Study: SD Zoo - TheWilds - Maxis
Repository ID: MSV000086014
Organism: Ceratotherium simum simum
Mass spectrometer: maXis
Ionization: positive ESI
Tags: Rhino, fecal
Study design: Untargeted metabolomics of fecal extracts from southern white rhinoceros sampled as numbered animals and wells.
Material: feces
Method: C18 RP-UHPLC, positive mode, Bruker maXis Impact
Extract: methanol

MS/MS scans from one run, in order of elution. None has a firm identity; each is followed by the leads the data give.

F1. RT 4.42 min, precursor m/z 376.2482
strong (>30%): 272.204 [C18H26NO+] 376.249 [C22H34NO4+ precursor]
medium (5-30%): 107.084 [C8H11+] 121.106 149.014 157.111 163.078 [C10H11O2+] 273.104 273.209 276.211 290.214 [C18H28NO2+ (C4H6O2 lost)] 291.114 291.211
weak (<5%): 93.071 [C7H9+] 95.051 [C6H7O+] 95.089 105.071 [C8H9+] 109.103 [C8H13+] 110.104 129.071 [C10H9+] 162.058 [C9H8NO2+] 171.115 189.053 193.120 255.090 311.120 330.219 361.170
Interpretation: Ion formula probably C22H34NO4+. Estimated probability 0.86.

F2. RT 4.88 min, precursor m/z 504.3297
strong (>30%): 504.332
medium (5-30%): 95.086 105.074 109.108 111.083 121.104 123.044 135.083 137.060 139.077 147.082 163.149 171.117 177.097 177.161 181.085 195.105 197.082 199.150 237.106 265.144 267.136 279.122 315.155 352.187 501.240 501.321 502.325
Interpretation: Ion formula probably C29H46NO6+. A better scan would help confirm this.

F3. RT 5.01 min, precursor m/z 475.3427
strong (>30%): 177.164 [C13H21+] 250.178 473.322
medium (5-30%): 95.087 [C7H11+] 105.071 [C8H9+] 107.087 [C8H11+] 109.102 [C8H13+] 119.089 121.103 [C9H13+] 123.082 [C8H11O+] 137.060 [C8H9O2+] 139.115 145.102 [C11H13+] 147.118 [C11H15+] 149.133 [C11H17+] 157.103 [C12H13+] 159.117 [C12H15+] 161.130 163.148 [C12H19+] 173.132 [C13H17+] 175.147 [C13H19+] 178.169 187.147 189.163 193.160 [C13H21O+] 203.149 393.319 [C28H41O+ (CH6O4 lost)] 455.314
Interpretation: Ion C29H47O5+, likely [M+H]+ of C29H46O5; structure open. Estimated probability 0.89.

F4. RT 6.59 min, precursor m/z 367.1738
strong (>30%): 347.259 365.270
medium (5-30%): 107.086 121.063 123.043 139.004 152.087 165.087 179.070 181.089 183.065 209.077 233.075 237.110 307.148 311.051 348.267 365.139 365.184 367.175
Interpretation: Ion formula probably C17H28NaO7+. This spectrum alone may not be enough to confirm it. Much of the strong signal is not assigned to this ion.

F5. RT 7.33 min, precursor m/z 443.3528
strong (>30%): 177.165 [C13H21+]
medium (5-30%): 95.086 [C7H11+] 119.088 [C9H11+] 121.102 [C9H13+] 123.043 123.117 [C9H15+] 133.101 [C10H13+] 135.117 [C10H15+] 147.120 149.134 [C11H17+] 153.092 [C9H13O2+] 161.134 [C12H17+] 163.150 [C12H19+] 175.150 [C13H19+] 178.168 189.162 203.181 [C15H23+] 204.184 237.111 311.142
weak (<5%): 107.089 109.102 [C8H13+] 173.130 190.166 191.182 [C14H23+] 193.084 251.124 425.337
Interpretation: Ion C29H47O3+, likely [M+H]+ of C29H46O3; structure open. Class: Prenol lipids. Estimated probability 0.84.

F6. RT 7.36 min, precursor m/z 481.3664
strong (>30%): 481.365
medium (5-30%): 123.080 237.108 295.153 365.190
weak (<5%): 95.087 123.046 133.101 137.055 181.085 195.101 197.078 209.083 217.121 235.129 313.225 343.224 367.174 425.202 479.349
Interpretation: Ion formula C30H50NaO3+; adduct and structure open. A better scan would help confirm this.

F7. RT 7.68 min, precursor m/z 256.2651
strong (>30%): 256.264 [C16H34NO+ precursor]
medium (5-30%): 88.078 102.091 [C5H12NO+] 107.087 [C8H11+] 109.101 [C8H13+] 159.120 201.128
Interpretation: [M+H]+ of C16H33NO; a weak lead is Palmitamide, CCCCCCCCCCCCCCCC(N)=O or something close to it. A better scan would help confirm this. Estimated probability 0.56.
Possible structures for C16H33NO [M+H]+ (probability): Palmitamide, CCCCCCCCCCCCCCCC(N)=O, p=0.31 | something else, p=0.69

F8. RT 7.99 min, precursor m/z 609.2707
strong (>30%): 591.264 [C35H35N4O5+ (H2O lost)] 609.272
medium (5-30%): 121.102 [C9H13+] 123.043 133.100 137.057 [C3H9N2O4+] 179.069 [C5H11N2O5+] 181.086 195.103 [C11H15O3+] 197.083 237.113 253.142 [C9H21N2O6+] 277.144 323.149 365.200 477.227 521.258 [C32H33N4O3+ (C3H4O3 lost)] 531.245 [C33H31N4O3+ (C2H6O3 lost)] 533.252 [C34H33N2O4+ (CH4N2O2 lost)] 549.260 [C33H33N4O4+ (C2H4O2 lost)] 550.254 551.268 [C33H35N4O4+ (C2H2O2 lost)] 559.232 560.238 592.271 593.285 607.266 607.406
Interpretation: Ion formula probably C35H37N4O6+. Class: Tetrapyrroles and derivatives. Estimated probability 0.57.
